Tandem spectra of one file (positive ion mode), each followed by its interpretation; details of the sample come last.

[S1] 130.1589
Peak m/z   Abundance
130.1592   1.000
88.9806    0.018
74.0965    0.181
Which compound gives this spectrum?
Composition C8H20N+; not identified further. Class: Organonitrogen compounds. (p = 0.94). Retention time: 6.1 min.
Peak formulas, by exact mass: m/z 130.1592 C8H20N+ (precursor) | m/z 74.0965 C4H12N+

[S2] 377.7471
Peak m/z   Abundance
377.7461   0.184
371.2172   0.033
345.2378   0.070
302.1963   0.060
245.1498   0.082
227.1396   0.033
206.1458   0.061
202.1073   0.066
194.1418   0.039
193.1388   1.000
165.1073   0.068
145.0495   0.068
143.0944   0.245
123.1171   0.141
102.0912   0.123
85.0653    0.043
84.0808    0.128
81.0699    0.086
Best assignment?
Low-mass fragments fit 123.1171 C9H15+, 84.0808 C5H10N+, 81.0699 C6H9+. Formula: undetermined. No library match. Retention time: 10.8 min.

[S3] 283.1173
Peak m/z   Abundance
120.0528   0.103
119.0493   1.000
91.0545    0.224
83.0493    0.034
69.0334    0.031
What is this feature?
Candidate ion formulas, none certain: C14H19O6+ (87% of fragment height). The first would be C14H18O6 as [M+H]+. Assuming C14H19O6+: assigned ions: 119.0493 C8H7O+, 91.0545 C7H7+. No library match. Retention time: 12.4 min.

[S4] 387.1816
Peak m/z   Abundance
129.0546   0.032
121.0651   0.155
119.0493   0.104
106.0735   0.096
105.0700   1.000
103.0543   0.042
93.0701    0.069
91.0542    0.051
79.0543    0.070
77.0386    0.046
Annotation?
[M+H]+ of C22H26O6; best candidate, uncertain: Cc1ccc(C2OC3COC(c4ccc(C)cc4)OC3C(C(O)CO)O2)cc1. (p = 0.51). Retention time: 12.4 min.
Peak formulas, by exact mass: m/z 121.0651 C8H9O+ | m/z 119.0493 C8H7O+ | m/z 105.0700 C8H9+ | m/z 103.0543 C8H7+ | m/z 93.0701 C7H9+ | m/z 91.0542 C7H7+ | m/z 79.0543 C6H7+ | m/z 77.0386 C6H5+
Possible structures for C22H26O6 [M+H]+ (probability): Cc1ccc(C2OC3COC(c4ccc(C)cc4)OC3C(C(O)CO)O2)cc1 51% | Cc1ccc(C2OCC(C3OC(c4ccc(C)cc4)OC3C(O)CO)O2)cc1 5% | Cc1ccc(C2OCC(C(O)C(O)C3COC(c4ccc(C)cc4)O3)O2)cc1 4% | something else 40%

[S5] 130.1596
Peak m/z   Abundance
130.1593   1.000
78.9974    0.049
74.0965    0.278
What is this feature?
Best ion formula, uncertain: C8H20N+. (p = 0.68). Retention time: 5.6 min.
Peak formulas, by exact mass: m/z 130.1593 C8H20N+ (precursor) | m/z 74.0965 C4H12N+

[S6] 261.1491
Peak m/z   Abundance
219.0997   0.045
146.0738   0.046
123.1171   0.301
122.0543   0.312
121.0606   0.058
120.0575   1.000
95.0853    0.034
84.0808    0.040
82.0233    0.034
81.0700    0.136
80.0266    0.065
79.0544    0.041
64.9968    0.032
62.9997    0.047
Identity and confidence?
Low-mass fragments fit 123.1171 C9H15+, 81.0700 C6H9+. Formula: undetermined. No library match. Retention time: 8.2 min.

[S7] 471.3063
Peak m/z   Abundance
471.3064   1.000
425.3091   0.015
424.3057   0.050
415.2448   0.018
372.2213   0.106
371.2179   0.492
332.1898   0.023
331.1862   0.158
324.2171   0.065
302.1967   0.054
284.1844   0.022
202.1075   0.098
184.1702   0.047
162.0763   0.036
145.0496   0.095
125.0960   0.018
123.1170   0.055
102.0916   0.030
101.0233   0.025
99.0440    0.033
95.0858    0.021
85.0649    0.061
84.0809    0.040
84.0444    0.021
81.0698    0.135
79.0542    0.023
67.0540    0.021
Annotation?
Low-mass fragments fit 123.1170 C9H15+, 84.0809 C5H10N+, 81.0698 C6H9+. Candidate ion formulas, none certain: C24H43N2O7+ (91% of fragment height). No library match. Retention time: 11.2 min.

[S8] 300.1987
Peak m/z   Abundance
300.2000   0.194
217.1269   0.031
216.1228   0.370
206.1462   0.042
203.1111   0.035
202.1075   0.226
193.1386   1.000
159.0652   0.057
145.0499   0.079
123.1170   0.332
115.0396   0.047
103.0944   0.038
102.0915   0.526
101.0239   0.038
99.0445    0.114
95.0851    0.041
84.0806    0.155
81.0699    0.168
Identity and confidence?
Low-mass fragments fit 123.1170 C9H15+, 99.0445 C5H7O2+, 84.0806 C5H10N+, 81.0699 C6H9+. Commonly read as 84.0806 (lysine or pipecolate immonium), though other structures fit. Formula: undetermined. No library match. Retention time: 7.7 min.

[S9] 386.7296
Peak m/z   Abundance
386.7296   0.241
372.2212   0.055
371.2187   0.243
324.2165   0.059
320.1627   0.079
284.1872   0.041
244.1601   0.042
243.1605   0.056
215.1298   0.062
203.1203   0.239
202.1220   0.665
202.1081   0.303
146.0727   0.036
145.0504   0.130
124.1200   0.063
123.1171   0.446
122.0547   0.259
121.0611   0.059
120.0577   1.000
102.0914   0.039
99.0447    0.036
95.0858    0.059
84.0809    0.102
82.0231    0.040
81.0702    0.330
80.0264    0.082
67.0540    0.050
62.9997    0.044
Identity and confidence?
Low-mass fragments fit 123.1171 C9H15+, 95.0858 C7H11+, 84.0809 C5H10N+, 81.0702 C6H9+, 67.0540 C5H7+. Formula: undetermined. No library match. Retention time: 11.8 min.

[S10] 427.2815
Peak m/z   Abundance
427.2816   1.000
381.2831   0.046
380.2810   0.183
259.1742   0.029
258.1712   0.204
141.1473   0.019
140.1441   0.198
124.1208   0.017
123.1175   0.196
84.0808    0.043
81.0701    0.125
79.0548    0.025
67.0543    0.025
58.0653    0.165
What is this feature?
Best ion formula, uncertain: C22H39N2O6+. (p = 0.68). Retention time: 11.7 min.
Peak formulas, by exact mass: m/z 427.2816 C22H39N2O6+ (precursor) | m/z 258.1712 C13H24NO4+ | m/z 140.1441 C9H18N+ | m/z 123.1175 C9H15+ | m/z 84.0808 C5H10N+ | m/z 81.0701 C6H9+ | m/z 79.0548 C6H7+ | m/z 67.0543 C5H7+ | m/z 58.0653 C3H8N+

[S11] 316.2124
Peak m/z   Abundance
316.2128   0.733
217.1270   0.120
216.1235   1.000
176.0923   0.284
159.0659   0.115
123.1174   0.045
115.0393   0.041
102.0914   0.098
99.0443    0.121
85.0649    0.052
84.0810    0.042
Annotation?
[M+H]+ of C16H29NO5; best candidate, uncertain: COC(=O)CCC(=O)OCCN1C(C)(C)CC(O)CC1(C)C. (p = 0.65). Retention time: 6.6 min.
Peak formulas, by exact mass: m/z 316.2128 C16H30NO5+ (precursor) | m/z 216.1235 C10H18NO4+ | m/z 176.0923 C7H14NO4+ | m/z 159.0659 C7H11O4+ | m/z 123.1174 C9H15+ | m/z 115.0393 C5H7O3+ | m/z 102.0914 C5H12NO+ | m/z 99.0443 C5H7O2+ | m/z 85.0649 C5H9O+ | m/z 84.0810 C5H10N+
Possible structures for C16H29NO5 [M+H]+ (probability): COC(=O)CCC(=O)OCCN1C(C)(C)CC(O)CC1(C)C 65% | C=C(CC(=O)OC)OOCCN1C(C)(C)CC(O)CC1(C)C 6% | COC(=O)CCC(=O)OCCN1C(C)(C)CCC(O)C1(C)C 3% | something else 26%

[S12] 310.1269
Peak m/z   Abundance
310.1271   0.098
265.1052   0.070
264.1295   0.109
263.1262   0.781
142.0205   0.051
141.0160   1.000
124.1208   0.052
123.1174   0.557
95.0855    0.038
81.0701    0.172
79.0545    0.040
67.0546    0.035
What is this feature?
Best ion formula, uncertain: C13H21NNaO6+. (p = 0.62). Retention time: 12.1 min.
Peak formulas, by exact mass: m/z 310.1271 C13H21NNaO6+ (precursor) | m/z 265.1052 C12H18NaO5+ | m/z 141.0160 C4H6NaO4+ | m/z 123.1174 C9H15+ | m/z 81.0701 C6H9+ | m/z 79.0545 C6H7+

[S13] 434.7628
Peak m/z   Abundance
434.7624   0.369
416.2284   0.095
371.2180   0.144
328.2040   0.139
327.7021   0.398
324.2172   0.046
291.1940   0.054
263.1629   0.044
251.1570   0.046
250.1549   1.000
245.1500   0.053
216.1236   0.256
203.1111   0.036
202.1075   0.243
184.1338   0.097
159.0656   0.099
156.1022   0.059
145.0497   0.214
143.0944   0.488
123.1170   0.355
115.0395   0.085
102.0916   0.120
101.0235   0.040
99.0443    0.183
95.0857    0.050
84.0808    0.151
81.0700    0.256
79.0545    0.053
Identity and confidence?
Low-mass fragments fit 123.1170 C9H15+, 115.0395 C5H7O3+, 84.0808 C5H10N+, 81.0700 C6H9+, 79.0545 C6H7+. Commonly read as 84.0808 (lysine or pipecolate immonium), though other structures fit. Formula: undetermined. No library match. Retention time: 11.6 min.

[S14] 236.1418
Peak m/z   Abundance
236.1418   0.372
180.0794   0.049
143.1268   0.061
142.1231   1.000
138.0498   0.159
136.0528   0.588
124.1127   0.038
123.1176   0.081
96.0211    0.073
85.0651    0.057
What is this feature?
Low-mass fragments fit 142.1231 C8H16NO+, 123.1176 C9H15+. Formula: undetermined. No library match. Retention time: 10.6 min.

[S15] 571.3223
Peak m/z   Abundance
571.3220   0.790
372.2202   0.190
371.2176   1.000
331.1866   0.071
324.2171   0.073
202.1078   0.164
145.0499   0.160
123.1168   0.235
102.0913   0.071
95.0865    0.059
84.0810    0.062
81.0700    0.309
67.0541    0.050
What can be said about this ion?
Low-mass fragments fit 123.1168 C9H15+, 95.0865 C7H11+, 84.0810 C5H10N+, 81.0700 C6H9+. Formula: undetermined. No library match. Retention time: 11.8 min.

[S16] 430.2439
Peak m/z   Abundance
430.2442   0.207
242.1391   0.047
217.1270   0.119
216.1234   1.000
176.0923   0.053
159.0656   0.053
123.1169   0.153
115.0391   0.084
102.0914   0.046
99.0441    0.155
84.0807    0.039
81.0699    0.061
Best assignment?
[M+H]+ of C21H35NO8, probably COC(=O)CCC(=O)OCCN1C(C)(C)CC(OC(=O)CCC(=O)OC)CC1(C)C. Class: Carboxylic acids and derivatives. (p = 0.78). Retention time: 8.7 min.
Peak formulas, by exact mass: m/z 430.2442 C21H36NO8+ (precursor) | m/z 242.1391 C12H20NO4+ | m/z 216.1234 C10H18NO4+ | m/z 176.0923 C7H14NO4+ | m/z 159.0656 C7H11O4+ (piece *CCOC(=O)CCC(=O)OC) | m/z 123.1169 C9H15+ | m/z 115.0391 C5H7O3+ (piece *C(=O)CCC(=O)OC) | m/z 102.0914 C5H12NO+ | m/z 99.0441 C5H7O2+ | m/z 81.0699 C6H9+
Possible structures for C21H35NO8 [M+H]+ (probability): COC(=O)CCC(=O)OCCN1C(C)(C)CC(OC(=O)CCC(=O)OC)CC1(C)C 78% | something else 22%

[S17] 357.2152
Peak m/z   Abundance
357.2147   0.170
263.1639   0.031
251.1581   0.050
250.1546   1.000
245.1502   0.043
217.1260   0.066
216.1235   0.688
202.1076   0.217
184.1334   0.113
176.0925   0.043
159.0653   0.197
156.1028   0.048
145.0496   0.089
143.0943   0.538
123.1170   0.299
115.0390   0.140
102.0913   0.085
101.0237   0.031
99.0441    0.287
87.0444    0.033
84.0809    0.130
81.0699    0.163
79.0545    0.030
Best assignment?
Low-mass fragments fit 123.1170 C9H15+, 115.0390 C5H7O3+, 84.0809 C5H10N+, 81.0699 C6H9+. Formula: undetermined. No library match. Retention time: 8.7 min.

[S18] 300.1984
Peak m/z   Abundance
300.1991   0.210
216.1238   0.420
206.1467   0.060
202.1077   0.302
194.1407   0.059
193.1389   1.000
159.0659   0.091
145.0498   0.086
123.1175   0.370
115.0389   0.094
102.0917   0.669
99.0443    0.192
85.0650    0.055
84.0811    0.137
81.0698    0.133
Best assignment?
Low-mass fragments fit 123.1175 C9H15+, 102.0917 C5H12NO+, 84.0811 C5H10N+, 81.0698 C6H9+. Formula: undetermined. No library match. Retention time: 6.9 min.

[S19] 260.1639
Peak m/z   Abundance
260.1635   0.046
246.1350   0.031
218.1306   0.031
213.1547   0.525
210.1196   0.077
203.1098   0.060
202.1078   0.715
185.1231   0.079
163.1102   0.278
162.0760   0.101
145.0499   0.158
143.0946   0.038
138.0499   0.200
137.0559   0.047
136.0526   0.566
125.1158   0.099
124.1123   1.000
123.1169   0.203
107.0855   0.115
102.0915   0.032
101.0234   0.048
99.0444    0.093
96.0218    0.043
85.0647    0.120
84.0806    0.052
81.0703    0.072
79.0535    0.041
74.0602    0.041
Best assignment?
Low-mass fragments fit 124.1123 C8H14N+, 123.1169 C9H15+, 107.0855 C8H11+, 99.0444 C5H7O2+, 84.0806 C5H10N+, 81.0703 C6H9+. Formula: undetermined. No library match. Retention time: 12.3 min.

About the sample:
Sample origin: Pseudo-nitzschia multistriata
Mass spectrometer: Bruker Daltonics maXis series
Run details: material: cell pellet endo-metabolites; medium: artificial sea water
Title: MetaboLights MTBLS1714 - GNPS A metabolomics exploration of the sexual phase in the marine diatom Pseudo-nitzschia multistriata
Tags: GNPS Metabolomics MetaboLights
